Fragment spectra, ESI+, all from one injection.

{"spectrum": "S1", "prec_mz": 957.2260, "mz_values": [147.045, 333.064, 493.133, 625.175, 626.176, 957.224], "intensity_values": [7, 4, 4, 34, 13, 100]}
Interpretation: [M+Na]+ of C42H46O24; a weak lead is COc1c(O)cc2oc(-c3ccc(O)c(O)c3)c(OC3OC(COC4OC(CO)C(O)C(O)C4OC(=O)C=Cc4ccc(O)cc4)C(O)C(O)C3OC3OCC(O)(CO)C3O)c(=O)c2c1O or something close to it. Likely class: Flavonoids. Confidence 0.51. Elutes at 230 s.
Ranked candidates for C42H46O24 [M+Na]+: COc1c(O)cc2oc(-c3ccc(O)c(O)c3)c(OC3OC(COC4OC(CO)C(O)C(O)C4OC(=O)C=Cc4ccc(O)cc4)C(O)C(O)C3OC3OCC(O)(CO)C3O)c(=O)c2c1O (36%) | COc1c(O)cc2oc(-c3ccc(O)c(O)c3)c(OC3OC(COC4OC(CO)C(OC(=O)C=Cc5ccc(O)cc5)C(O)C4O)C(O)C(O)C3OC3OCC(O)(CO)C3O)c(=O)c2c1O (in silico) (4%) | none of these (60%)
Peaks: 957.224 C42H46NaO24+ precursor | 147.045 C9H7O2+

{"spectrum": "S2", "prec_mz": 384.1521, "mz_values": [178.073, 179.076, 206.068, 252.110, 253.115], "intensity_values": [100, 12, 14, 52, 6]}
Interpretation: Mass differences fit C5H8O4 to 252.110. Ranked ion formulas (unconfirmed): C15H30NO6S2+ 0.10. Elutes at 155 s.

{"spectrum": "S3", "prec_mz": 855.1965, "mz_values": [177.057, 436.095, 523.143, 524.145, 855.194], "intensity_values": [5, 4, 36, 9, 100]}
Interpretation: [M+Na]+ of C38H40O21; a weak lead is COc1cc(C=CC(=O)OC2C(OCC3OC(Oc4c(-c5ccc(O)c(O)c5)oc5cc(O)c(OC)c(O)c5c4=O)C(O)C(O)C3O)OC(CO)C(O)C2O)ccc1O or something close to it. Likely class: Flavonoids. Confidence 0.51. Elutes at 243 s.
Ranked candidates for C38H40O21 [M+Na]+: COc1cc(C=CC(=O)OC2C(OCC3OC(Oc4c(-c5ccc(O)c(O)c5)oc5cc(O)c(OC)c(O)c5c4=O)C(O)C(O)C3O)OC(CO)C(O)C2O)ccc1O (33%) | none of these (67%)
Peaks: 855.194 C38H40NaO21+ precursor | 177.057 C10H9O3+

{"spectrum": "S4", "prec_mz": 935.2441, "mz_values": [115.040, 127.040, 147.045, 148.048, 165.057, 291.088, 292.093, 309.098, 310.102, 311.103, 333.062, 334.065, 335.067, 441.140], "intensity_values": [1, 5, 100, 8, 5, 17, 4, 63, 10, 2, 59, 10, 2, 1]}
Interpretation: [M+H]+ of C42H46O24; a weak lead is COc1c(O)cc2oc(-c3ccc(O)c(O)c3)c(OC3OC(COC4OC(CO)C(O)C(O)C4OC(=O)C=Cc4ccc(O)cc4)C(O)C(O)C3OC3OCC(O)(CO)C3O)c(=O)c2c1O or something close to it. Likely class: Flavonoids. Confidence 0.51. Elutes at 230 s.
Ranked candidates for C42H46O24 [M+H]+: COc1c(O)cc2oc(-c3ccc(O)c(O)c3)c(OC3OC(COC4OC(CO)C(O)C(O)C4OC(=O)C=Cc4ccc(O)cc4)C(O)C(O)C3OC3OCC(O)(CO)C3O)c(=O)c2c1O (12%) | none of these (88%)
Peaks: 333.062 C16H13O8+ | 309.098 C15H17O7+ | 291.088 C15H15O6+ | 165.057 C9H9O3+ | 147.045 C9H7O2+ | 127.040 C6H7O3+

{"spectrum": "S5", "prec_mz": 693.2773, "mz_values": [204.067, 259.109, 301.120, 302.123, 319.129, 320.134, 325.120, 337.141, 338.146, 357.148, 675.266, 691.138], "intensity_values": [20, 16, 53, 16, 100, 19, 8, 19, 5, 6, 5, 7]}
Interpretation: C35H41N4O11+; most likely C35H40N4O11 as [M+H]+. No structure assigned. Likely class: Tetrapyrroles and derivatives. Confidence 0.73. Elutes at 248 s.
Ranked candidates for C35H40N4O11 [M+H]+: COC(=O)C1C(=O)c2c([nH]c(Cc3[nH]c(C=O)c(C)c3CCO)c2C)C1c1[nH]c(C=C2NC(=O)C(C(O)CO)=C2CO)c(C)c1CCC(=O)O (in silico) (11%) | none of these (89%)
Peaks: 675.266 C35H39N4O10+ (H2O lost) | 325.120 C18H17N2O4+ | 301.120 C16H17N2O4+ | 259.109 C14H15N2O3+ | 204.067 C11H10NO3+

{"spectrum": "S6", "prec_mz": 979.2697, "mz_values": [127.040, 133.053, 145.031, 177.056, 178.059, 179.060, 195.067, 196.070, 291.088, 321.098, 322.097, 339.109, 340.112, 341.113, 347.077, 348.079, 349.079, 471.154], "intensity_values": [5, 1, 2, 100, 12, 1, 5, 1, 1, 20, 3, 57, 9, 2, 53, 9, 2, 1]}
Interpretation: C44H51O25+; most likely C44H50O25 as [M+H]+. No structure assigned. Likely class: Flavonoids. Confidence 0.99. Elutes at 241 s.
Ranked candidates for C44H50O25 [M+H]+: COc1cc(C=CC(=O)OC2C(OCC3OC(Oc4c(-c5ccc(O)c(OC)c5)oc5cc(O)c(OC)c(O)c5c4=O)C(OC4OCC(O)(CO)C4O)C(O)C3O)OC(CO)C(O)C2O)ccc1O (18%) | none of these (82%)
Peaks: 347.077 C17H15O8+ | 339.109 C16H19O8+ | 321.098 C16H17O7+ | 195.067 C10H11O4+ | 177.056 C10H9O3+ | 127.040 C6H7O3+

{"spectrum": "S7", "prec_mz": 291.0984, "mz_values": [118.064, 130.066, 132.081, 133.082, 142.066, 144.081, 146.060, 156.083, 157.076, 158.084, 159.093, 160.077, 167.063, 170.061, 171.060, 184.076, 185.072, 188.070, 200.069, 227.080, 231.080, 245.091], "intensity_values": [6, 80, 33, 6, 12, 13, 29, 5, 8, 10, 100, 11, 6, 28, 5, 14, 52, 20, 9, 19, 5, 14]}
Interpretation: [M+H]+ of C14H14N2O5; best candidate, uncertain: Malonyltryptophan, O=C(O)CC(=O)NC(Cc1c[nH]c2ccccc12)C(=O)O. Likely class: Carboxylic acids and derivatives. Confidence 0.67. Elutes at 215 s.
Ranked candidates for C14H14N2O5 [M+H]+: Malonyltryptophan, O=C(O)CC(=O)NC(Cc1c[nH]c2ccccc12)C(=O)O (67%) | none of these (33%)
Peaks: 245.091 C13H13N2O3+ (CH2O2 lost) | 231.080 C12H11N2O3+ (C2H4O2 lost) | 185.072 C11H9N2O+ | 184.076 C12H10NO+ | 170.061 C11H8NO+ | 167.063 C11H7N2+ | 160.077 C10H10NO+ | 159.093 C10H11N2+ | 157.076 C10H9N2+ | 156.083 C11H10N+ | 146.060 C9H8NO+ | 144.081 C10H10N+ | 142.066 C10H8N+ | 132.081 C9H10N+ | 130.066 C9H8N+

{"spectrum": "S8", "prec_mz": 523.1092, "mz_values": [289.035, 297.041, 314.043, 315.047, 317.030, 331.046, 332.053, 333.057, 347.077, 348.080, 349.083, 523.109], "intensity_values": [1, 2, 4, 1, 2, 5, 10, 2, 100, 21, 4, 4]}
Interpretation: C23H23O14+; most likely C23H22O14 as [M+H]+. No structure assigned. Likely class: Flavonoids. A better scan would help confirm this. Confidence 0.86. Elutes at 253 s.
Ranked candidates for C23H22O14 [M+H]+: Spinatoside, COc1c(O)cc2oc(-c3ccc(OC4OC(C(=O)O)C(O)C(O)C4O)c(O)c3)c(OC)c(=O)c2c1O (8%) | COc1c(O)cc2oc(-c3ccc(O)c(OC4OC(C(=O)O)C(O)C(O)C4O)c3)c(OC)c(=O)c2c1O (4%) | none of these (88%)
Peaks: 523.109 C23H23O14+ precursor | 347.077 C17H15O8+ | 331.046 C16H11O8+

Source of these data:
Source given for the study: food metagenome
Mass spectrometer: maXis
Preparation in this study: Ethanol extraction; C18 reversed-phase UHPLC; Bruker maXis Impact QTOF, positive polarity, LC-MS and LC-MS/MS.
This injection: setting: New York food; material: food; method: C18 RP-UHPLC, maXis Impact, positive mode; extract: ethanol
Study: UrbanizationGradient Foods
MassIVE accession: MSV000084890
